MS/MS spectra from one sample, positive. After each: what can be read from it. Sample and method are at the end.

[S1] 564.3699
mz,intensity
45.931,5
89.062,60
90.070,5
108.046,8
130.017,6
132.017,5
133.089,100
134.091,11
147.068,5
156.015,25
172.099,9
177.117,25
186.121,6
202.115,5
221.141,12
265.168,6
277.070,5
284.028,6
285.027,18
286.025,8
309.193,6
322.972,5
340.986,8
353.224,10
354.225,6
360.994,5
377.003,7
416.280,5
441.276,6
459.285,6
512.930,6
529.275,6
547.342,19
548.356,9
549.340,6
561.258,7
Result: Losses from the precursor: NH3 to 547.342. Low-mass fragments fit 89.062 C4H9O2+. Often a marker: 89.062 (polyethylene glycol unit); isomers are possible. No formula scored well. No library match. tR 203 s.

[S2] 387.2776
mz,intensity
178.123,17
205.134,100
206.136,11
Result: Tentative composition C20H36N4NaO2+. A better scan would help confirm this. tR 231 s.
Peak assignments: m/z 205.134 C12H17N2O+; m/z 178.123 C11H16NO+

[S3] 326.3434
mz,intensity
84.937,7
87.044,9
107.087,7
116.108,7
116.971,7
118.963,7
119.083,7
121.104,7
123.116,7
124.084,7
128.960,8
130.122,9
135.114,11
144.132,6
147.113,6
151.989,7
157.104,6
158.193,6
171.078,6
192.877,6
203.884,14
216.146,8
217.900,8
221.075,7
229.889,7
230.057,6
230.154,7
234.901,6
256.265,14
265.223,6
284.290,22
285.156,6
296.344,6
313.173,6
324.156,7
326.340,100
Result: Low-mass fragments fit 107.087 C8H11+, 87.044 C4H7O2+. No formula scored well. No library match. tR 570 s.

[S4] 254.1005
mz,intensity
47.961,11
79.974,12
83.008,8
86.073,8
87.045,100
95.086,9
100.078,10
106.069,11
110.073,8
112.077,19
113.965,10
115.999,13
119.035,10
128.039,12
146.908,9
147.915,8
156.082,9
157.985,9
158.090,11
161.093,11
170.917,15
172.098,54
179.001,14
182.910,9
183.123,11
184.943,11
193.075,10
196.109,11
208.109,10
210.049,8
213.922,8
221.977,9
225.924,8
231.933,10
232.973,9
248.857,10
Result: Low-mass fragments fit 100.078 C5H10NO+, 95.086 C7H11+, 87.045 C4H7O2+. Tentative formulas, best first: C12H16NO5+, score 0.28. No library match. tR 183 s.

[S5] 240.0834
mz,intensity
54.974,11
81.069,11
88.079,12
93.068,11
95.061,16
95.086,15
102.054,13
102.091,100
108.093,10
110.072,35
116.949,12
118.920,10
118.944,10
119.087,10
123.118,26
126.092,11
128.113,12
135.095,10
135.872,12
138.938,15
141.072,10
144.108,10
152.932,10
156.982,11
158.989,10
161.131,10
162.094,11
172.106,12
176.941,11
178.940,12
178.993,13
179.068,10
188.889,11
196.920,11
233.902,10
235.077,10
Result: Low-mass fragments fit 102.054 C4H8NO2+, 95.086 C7H11+. No formula scored well. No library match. tR 153 s.

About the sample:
Source given for the study: environmental samples
Instrument: maXis
Preparation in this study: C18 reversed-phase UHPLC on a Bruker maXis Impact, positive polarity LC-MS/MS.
Material: bacterial isolate
Setting: cave
Data set: Cave Bacteria Metabolic Profiling
Keywords: Cave Bacteria
MassIVE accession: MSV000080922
